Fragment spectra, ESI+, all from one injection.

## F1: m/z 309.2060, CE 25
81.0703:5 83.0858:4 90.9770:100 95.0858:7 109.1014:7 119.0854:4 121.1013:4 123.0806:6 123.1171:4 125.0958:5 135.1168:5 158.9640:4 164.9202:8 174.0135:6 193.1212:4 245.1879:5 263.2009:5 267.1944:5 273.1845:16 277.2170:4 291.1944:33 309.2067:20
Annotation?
Best ion formula, uncertain: C18H29O4+. This ion alone may not settle the call. Eluted at 1291 s.

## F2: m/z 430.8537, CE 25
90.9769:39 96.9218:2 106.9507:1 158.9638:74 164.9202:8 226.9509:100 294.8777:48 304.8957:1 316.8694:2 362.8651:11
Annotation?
Likely inorganic or metal-containing ion. Estimated probability 0.80. The spectrum may be mixed. Eluted at 1294 s.

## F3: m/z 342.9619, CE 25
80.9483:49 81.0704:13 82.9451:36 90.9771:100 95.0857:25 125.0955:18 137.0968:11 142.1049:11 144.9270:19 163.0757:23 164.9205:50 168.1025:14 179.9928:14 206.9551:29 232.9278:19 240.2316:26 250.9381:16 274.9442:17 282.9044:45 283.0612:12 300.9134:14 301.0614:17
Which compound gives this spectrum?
Likely inorganic or metal-containing ion. Estimated probability 0.80. Eluted at 1300 s.

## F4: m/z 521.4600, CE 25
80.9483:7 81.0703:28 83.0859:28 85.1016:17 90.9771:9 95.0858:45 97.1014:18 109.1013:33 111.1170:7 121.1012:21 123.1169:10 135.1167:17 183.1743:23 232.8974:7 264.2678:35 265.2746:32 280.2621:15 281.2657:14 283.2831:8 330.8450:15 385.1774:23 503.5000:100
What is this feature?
Small ions: 135.1167 C10H15+, 123.1169 C9H15+, 121.1012 C9H13+, 111.1170 C8H15+, 109.1013 C8H13+, 97.1014 C7H13+, 95.0858 C7H11+, 85.1016 C6H13+, 83.0859 C6H11+, 81.0703 C6H9+. Formula: undetermined. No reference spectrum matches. Eluted at 1266 s.

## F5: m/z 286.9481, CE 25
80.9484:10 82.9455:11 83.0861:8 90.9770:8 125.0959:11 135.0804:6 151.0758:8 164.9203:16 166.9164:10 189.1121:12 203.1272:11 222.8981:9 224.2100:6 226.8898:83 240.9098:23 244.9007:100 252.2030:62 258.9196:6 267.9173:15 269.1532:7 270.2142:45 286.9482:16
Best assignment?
Small ions: 83.0861 C6H11+. Formula: undetermined. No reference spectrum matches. Eluted at 1311 s.

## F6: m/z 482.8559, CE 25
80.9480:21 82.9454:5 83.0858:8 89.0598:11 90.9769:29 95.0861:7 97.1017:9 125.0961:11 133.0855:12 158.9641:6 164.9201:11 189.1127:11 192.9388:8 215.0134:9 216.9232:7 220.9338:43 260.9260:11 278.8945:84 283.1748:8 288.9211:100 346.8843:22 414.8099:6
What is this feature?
Likely inorganic or metal-containing ion. Estimated probability 0.65. Eluted at 1294 s.

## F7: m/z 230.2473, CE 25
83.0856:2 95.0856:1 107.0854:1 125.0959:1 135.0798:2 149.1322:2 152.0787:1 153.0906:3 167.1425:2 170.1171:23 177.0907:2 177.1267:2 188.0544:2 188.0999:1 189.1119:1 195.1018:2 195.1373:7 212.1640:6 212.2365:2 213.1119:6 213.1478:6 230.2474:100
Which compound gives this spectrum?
Best ion formula, uncertain: C14H32NO+. This spectrum alone may not be enough to confirm it. The spectrum may be mixed. Eluted at 1265 s.

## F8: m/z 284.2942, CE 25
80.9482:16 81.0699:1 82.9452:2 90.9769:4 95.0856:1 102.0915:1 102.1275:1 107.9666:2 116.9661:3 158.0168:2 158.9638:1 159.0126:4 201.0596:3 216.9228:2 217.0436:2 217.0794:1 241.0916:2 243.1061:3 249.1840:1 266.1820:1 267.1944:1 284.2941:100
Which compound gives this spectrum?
Best ion formula, uncertain: C18H38NO+. Eluted at 1261 s.

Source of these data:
Species: Homo sapiens
Acquired on: ABI Sciex 6600 TripleTOF
Study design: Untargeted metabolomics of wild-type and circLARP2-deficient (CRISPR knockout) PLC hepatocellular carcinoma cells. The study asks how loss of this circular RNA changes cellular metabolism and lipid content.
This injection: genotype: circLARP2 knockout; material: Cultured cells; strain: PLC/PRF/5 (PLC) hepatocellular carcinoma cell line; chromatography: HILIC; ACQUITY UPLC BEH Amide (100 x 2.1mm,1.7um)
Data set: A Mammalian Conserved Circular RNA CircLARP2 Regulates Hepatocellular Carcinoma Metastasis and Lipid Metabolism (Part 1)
